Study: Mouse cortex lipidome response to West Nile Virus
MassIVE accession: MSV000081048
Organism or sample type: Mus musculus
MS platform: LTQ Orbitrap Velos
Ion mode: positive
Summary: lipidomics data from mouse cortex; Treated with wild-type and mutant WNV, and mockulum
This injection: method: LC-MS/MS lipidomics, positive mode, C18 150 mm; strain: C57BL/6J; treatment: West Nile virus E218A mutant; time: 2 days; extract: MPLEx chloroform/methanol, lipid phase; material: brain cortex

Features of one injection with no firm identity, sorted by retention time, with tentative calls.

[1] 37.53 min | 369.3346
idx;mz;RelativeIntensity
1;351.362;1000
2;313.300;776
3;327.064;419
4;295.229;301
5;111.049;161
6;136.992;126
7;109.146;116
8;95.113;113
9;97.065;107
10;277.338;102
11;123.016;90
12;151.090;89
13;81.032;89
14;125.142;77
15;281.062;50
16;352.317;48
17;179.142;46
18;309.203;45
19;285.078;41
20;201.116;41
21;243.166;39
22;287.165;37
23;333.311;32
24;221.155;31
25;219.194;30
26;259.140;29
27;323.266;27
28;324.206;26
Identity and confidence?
The ion is C23H45O3+. This scan alone may not settle the call. Some main peaks are unassigned, so the spectrum may be mixed.

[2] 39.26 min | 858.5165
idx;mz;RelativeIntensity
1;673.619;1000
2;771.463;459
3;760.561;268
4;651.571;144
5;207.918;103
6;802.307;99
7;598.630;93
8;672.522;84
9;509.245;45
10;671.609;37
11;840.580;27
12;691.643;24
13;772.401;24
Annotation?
The ion is C46H78NNaO10P+. This scan alone may not settle the call. Some main peaks are unassigned, so the spectrum may be mixed.

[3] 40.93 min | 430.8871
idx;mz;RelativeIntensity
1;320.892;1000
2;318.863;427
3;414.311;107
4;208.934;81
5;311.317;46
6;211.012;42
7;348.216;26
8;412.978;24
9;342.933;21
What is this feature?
Reads as inorganic or metal-containing ion. This scan alone may not settle the call. Confidence 0.76.

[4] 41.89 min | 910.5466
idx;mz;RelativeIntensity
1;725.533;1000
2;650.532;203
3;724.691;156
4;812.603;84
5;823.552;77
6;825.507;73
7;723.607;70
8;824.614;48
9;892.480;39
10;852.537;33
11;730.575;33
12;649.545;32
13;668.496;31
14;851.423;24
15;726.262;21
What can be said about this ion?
Ion formula probably C49H82O13P+. What was isolated is the M+1 isotope of that ion.

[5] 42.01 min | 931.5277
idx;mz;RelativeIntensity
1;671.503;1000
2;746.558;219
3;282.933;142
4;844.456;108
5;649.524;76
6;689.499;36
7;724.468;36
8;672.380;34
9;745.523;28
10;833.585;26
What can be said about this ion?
Likely formula C51H79O13P ([M+H]+, ion C51H80O13P+). Confidence 0.71.
Peak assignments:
844.456: C46H69O12P+•

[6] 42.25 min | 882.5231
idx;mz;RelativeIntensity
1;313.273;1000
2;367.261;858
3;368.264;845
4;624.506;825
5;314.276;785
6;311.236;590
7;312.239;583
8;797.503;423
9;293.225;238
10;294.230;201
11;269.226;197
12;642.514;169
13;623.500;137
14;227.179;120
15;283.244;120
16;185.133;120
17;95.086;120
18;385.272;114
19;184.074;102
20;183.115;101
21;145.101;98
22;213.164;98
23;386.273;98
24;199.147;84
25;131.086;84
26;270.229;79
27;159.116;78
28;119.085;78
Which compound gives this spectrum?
By mass alone: 159.116 C12H15+, 145.101 C11H13+, 131.086 C10H11+, 119.085 C9H11+, 95.086 C7H11+.

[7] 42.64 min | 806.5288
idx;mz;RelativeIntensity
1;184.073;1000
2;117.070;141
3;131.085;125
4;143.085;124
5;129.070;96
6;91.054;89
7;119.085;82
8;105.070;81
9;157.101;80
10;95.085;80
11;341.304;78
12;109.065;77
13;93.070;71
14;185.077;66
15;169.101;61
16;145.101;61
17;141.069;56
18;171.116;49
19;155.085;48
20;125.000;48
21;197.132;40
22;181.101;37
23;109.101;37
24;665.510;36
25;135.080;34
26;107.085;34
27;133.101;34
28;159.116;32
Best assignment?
Likely the lipid PE 40:7;O (C45H76NO9P, [M+H]+). Confidence 0.80.
Peak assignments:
91.054: C7H7+
93.070: C7H9+
95.085: C7H11+
105.070: C8H9+
109.065: C7H9O+
117.070: C9H9+
119.085: C9H11+
125.000: C2H6O4P+
129.070: C10H9+
131.085: C10H11+
141.069: C11H9+
143.085: C11H11+
145.101: C11H13+
155.085: C12H11+
157.101: C12H13+
169.101: C13H13+
171.116: C13H15+
184.073: C5H15NO4P+
341.304: C21H41O3+

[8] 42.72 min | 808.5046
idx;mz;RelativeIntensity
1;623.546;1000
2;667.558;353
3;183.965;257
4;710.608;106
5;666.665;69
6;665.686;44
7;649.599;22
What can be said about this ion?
Ion formula probably C44H75NO10P+. This scan alone may not settle the call.

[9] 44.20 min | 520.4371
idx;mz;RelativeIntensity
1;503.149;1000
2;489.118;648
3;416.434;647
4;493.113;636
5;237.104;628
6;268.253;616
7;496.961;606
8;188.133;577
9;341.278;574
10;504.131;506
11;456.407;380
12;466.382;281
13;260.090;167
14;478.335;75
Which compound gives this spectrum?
Ion formula probably C32H58NO4+. This scan alone may not settle the call.

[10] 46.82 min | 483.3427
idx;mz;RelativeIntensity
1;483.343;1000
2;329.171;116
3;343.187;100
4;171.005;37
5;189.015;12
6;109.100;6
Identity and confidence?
[M+Na]+ of C29H48O4; a weak lead is 2-O-(8-methylnonyl) 1-O-undecyl benzene-1,2-dicarboxylate, CCCCCCCCCCCOC(=O)c1ccccc1C(=O)OCCCCCCCC(C)C or something close to it. Class: Benzene and substituted derivatives. Confidence 0.52.
Candidates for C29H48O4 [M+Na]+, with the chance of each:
1-O-decyl 2-O-undecyl benzene-1,2-dicarboxylate, CCCCCCCCCCCOC(=O)c1ccccc1C(=O)OCCCCCCCCCC: 27%
1-O-decyl 2-O-(9-methyldecyl) benzene-1,2-dicarboxylate, CCCCCCCCCCOC(=O)c1ccccc1C(=O)OCCCCCCCCC(C)C: 10%
CC(C)CCCCCCCCOC(=O)c1ccccc1C(=O)OCCCCCCCC(C)C: 7%
2-O-(8-methylnonyl) 1-O-undecyl benzene-1,2-dicarboxylate, CCCCCCCCCCCOC(=O)c1ccccc1C(=O)OCCCCCCCC(C)C: 5%
other: 51%
Peak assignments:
109.100: C8H13+
189.015: C8H6NaO4+
329.171: C18H26NaO4+
343.187: C19H28NaO4+
483.343: C29H48NaO4+ precursor

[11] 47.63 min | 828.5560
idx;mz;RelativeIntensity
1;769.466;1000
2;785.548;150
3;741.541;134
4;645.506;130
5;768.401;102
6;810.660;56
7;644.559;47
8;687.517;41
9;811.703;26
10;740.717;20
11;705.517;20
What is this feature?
Ion formula probably C41H83NO13P+. This ion alone may not settle the call.

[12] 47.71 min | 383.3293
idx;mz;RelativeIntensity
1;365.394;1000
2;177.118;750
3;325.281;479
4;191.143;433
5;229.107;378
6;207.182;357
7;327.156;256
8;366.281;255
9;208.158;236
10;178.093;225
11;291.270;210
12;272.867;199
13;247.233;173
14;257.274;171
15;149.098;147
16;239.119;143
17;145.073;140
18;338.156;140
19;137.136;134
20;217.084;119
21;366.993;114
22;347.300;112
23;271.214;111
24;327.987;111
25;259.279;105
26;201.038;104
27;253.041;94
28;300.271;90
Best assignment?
The ion is C27H43O+. This scan alone may not settle the call. Some main peaks are unassigned, so the spectrum may be mixed.

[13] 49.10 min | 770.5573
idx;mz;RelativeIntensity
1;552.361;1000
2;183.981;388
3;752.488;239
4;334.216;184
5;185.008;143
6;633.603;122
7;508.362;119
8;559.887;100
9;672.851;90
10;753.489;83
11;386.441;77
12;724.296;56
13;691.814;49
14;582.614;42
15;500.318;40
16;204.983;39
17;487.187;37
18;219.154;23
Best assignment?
Ion formula probably C43H79NO8P+. What was isolated is the M+2 isotope of that ion.

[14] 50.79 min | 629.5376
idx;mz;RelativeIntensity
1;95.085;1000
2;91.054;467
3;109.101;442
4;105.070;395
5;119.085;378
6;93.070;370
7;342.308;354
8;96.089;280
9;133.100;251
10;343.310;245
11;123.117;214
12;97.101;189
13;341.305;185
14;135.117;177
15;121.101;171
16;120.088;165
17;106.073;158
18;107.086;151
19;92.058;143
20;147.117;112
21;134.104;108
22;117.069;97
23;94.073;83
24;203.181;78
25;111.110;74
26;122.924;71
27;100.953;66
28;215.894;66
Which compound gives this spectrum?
By mass alone: 147.117 C11H15+, 135.117 C10H15+, 123.117 C9H15+, 121.101 C9H13+, 119.085 C9H11+, 117.069 C9H9+, 109.101 C8H13+, 107.086 C8H11+, 105.070 C8H9+, 97.101 C7H13+, 95.085 C7H11+, 93.070 C7H9+, 91.054 C7H7+. Often a marker: 91.054 (benzyl or tropylium); isomers are possible.

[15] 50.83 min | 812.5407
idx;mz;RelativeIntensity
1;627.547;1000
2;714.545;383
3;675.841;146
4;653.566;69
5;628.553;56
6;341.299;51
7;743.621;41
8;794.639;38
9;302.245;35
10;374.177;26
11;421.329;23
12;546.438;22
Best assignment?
Ion formula probably C44H79NO10P+. Confidence 0.71.
Peak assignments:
627.547: C38H76O4P+
714.545: C40H77NO7P+ (loss of C4H2O3)

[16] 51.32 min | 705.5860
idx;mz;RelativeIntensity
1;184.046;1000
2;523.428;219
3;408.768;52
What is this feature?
Ion formula probably C39H82N2O6P+. This scan alone may not settle the call.

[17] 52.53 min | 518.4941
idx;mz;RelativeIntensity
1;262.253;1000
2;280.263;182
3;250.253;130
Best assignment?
A weak lead: Cer 34:2;O2, C34H65NO3, [M+H-H2O]+. Confidence 0.58.
Peak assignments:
250.253: C17H32N+
262.253: C18H32N+
280.263: C18H34NO+

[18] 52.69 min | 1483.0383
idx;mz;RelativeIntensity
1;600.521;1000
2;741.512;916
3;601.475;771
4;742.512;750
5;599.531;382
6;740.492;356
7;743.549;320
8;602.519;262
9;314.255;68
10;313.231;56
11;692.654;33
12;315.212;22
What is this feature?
Ion formula probably C83H151O17P2+. What was isolated is the M+1 isotope of that ion.

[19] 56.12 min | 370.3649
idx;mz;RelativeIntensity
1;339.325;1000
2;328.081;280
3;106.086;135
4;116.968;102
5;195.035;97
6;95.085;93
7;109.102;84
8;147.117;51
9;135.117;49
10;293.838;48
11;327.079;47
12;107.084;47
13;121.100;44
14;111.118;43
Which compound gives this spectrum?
Ion formula probably C23H48NO2+. Confidence 0.79.
Peak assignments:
95.085: C7H11+
106.086: C4H12NO2+
107.084: C8H11+
109.102: C8H13+
135.117: C10H15+
147.117: C11H15+
339.325: C22H43O2+ (loss of CH5N)
